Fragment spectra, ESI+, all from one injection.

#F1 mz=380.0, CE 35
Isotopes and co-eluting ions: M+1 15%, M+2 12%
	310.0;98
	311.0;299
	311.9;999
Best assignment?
Likely inorganic or metal-containing ion. This scan alone may not settle the call. (p = 0.78). Eluted at 19.5 min.

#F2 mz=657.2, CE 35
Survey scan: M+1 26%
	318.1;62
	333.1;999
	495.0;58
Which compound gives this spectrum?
Tentative composition C28H33O18+. This scan alone may not settle the call. Eluted at 20.6 min.

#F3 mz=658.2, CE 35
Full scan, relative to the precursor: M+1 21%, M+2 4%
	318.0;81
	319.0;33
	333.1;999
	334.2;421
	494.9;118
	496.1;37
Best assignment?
[M+H]+ of C28H32O18; a weak lead is Patuletin 3-gentiobioside, COc1c(O)cc2oc(-c3ccc(O)c(O)c3)c(OC3OC(COC4OC(CO)C(O)C(O)C4O)C(O)C(O)C3O)c(=O)c2c1O or something close to it. The selected precursor is its M+1 isotope peak. (p = 0.66). Eluted at 20.6 min.

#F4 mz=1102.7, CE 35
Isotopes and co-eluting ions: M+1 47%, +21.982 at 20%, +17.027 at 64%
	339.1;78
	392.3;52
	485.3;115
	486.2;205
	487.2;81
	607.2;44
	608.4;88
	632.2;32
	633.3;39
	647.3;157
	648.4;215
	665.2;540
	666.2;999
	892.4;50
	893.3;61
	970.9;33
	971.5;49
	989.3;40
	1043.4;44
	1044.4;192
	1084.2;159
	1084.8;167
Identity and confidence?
[M+H]+ of C60H92N8O11; a weak lead is Aureobasidin A, CCC(C)C1NC(=O)C2CCCN2C(=O)C(Cc2ccccc2)N(C)C(=O)C(Cc2ccccc2)NC(=O)C(C(C)C)N(C)C(=O)C(C(C)CC)OC(=O)C(C(C)(C)O)N(C)C(=O)C(CC(C)C)NC(=O)C(C(C)C)N(C)C1=O or something close to it. The selected precursor is its M+1 isotope peak. (p = 0.52). Eluted at 21.1 min.

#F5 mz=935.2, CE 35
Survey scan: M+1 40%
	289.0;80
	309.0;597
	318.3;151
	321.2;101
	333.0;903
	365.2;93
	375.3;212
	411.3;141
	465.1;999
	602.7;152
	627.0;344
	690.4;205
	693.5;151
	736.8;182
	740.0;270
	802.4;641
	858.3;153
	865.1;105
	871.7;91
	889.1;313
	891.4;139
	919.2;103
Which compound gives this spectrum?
Tentative composition C42H47O24+. This scan alone may not settle the call. (p = 0.74). Eluted at 21.2 min.

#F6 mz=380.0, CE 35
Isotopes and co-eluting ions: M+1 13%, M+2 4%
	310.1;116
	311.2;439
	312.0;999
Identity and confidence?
Likely inorganic or metal-containing ion. This scan alone may not settle the call. (p = 0.78). Eluted at 21.3 min.

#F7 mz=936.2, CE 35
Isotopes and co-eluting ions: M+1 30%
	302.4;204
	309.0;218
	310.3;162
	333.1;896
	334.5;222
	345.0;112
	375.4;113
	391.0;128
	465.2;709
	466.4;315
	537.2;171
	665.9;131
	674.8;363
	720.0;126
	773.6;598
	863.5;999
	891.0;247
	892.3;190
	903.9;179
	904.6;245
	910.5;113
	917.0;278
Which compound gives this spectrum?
Tentative composition C42H47O24+. The selected precursor is its M+1 isotope peak. Eluted at 21.5 min.

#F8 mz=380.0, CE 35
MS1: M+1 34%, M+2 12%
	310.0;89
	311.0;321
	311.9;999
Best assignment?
Likely inorganic or metal-containing ion. This scan alone may not settle the call. (p = 0.78). Eluted at 21.7 min.

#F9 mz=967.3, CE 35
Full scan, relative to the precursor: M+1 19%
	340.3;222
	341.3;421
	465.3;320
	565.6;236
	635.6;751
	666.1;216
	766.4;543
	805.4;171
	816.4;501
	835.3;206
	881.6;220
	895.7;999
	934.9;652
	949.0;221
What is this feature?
Tentative composition C43H49O25+. The selected precursor is its M+2 isotope peak. Eluted at 21.7 min.

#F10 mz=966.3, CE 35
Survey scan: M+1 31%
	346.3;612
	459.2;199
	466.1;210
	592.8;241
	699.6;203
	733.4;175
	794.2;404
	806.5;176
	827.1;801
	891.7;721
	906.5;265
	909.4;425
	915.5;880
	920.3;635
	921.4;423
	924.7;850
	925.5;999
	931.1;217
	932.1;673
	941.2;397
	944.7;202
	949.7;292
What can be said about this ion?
Tentative composition C43H49O25+. The selected precursor is its M+1 isotope peak. Eluted at 21.8 min.

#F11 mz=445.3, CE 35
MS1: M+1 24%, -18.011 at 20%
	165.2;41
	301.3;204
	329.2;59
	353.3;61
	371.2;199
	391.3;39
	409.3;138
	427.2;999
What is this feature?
Tentative composition C27H41O5+. The call may need more than this one scan. Eluted at 22.2 min.

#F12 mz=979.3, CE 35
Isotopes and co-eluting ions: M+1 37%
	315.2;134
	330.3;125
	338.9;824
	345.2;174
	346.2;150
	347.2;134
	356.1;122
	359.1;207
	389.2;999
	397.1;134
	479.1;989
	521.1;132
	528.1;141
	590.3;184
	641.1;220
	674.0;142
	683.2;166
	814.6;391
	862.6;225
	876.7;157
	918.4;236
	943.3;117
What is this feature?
Tentative composition C44H51O25+. This scan alone may not settle the call. (p = 0.76). Eluted at 22.5 min.

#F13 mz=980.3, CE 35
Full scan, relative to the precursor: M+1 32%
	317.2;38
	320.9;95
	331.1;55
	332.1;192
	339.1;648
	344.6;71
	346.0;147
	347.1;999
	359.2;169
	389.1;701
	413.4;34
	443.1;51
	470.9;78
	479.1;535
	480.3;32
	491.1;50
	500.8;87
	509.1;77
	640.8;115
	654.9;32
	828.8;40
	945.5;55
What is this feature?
Tentative composition C44H51O25+. The selected precursor is its M+1 isotope peak. (p = 0.70). Eluted at 22.5 min.

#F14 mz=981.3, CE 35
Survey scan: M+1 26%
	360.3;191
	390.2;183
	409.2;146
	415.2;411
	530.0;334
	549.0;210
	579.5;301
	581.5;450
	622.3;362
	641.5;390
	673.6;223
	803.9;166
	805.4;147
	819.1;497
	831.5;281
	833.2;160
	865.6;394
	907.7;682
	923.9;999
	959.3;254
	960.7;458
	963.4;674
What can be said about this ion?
Tentative composition C44H51O25+. The selected precursor is its M+2 isotope peak. Eluted at 22.6 min.

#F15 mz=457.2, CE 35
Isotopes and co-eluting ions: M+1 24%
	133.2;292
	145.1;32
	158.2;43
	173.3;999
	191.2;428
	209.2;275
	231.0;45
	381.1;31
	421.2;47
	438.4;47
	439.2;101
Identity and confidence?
Tentative composition C22H33O10+. The call may need more than this one scan. Eluted at 22.8 min.

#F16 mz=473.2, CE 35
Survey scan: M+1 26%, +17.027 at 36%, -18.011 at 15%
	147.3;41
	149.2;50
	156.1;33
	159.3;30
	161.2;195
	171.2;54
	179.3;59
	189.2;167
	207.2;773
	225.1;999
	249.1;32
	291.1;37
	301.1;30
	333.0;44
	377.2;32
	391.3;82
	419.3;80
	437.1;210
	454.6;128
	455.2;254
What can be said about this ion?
Tentative composition C22H33O11+. The call may need more than this one scan. (p = 0.78). Eluted at 23.7 min.

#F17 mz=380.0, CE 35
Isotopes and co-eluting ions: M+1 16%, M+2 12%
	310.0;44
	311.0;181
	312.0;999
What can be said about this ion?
Likely inorganic or metal-containing ion. This scan alone may not settle the call. (p = 0.78). Eluted at 24.4 min.

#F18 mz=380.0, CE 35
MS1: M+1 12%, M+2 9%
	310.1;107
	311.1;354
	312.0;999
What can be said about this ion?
Likely inorganic or metal-containing ion. This scan alone may not settle the call. (p = 0.78). Eluted at 24.4 min.

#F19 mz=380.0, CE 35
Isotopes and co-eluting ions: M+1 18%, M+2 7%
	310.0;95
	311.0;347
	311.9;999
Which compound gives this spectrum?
Likely inorganic or metal-containing ion. This scan alone may not settle the call. (p = 0.78). Eluted at 24.4 min.

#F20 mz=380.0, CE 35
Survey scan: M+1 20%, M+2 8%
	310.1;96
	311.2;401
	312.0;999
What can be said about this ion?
Likely inorganic or metal-containing ion. This scan alone may not settle the call. (p = 0.78). Eluted at 24.4 min.

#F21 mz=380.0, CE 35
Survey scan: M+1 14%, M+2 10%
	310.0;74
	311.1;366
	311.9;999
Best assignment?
Likely inorganic or metal-containing ion. This scan alone may not settle the call. (p = 0.78). Eluted at 24.5 min.

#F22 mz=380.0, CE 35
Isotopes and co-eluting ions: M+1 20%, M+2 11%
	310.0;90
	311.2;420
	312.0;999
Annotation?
Likely inorganic or metal-containing ion. This scan alone may not settle the call. (p = 0.78). Eluted at 24.5 min.

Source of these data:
Species named by the depositors: Spinacia oleracea
Acquired on: LTQ-FT (Thermo Fisher Scientific)
Run details: treatment: normal film; tissue: leaf; organism: Spinacia oleracea
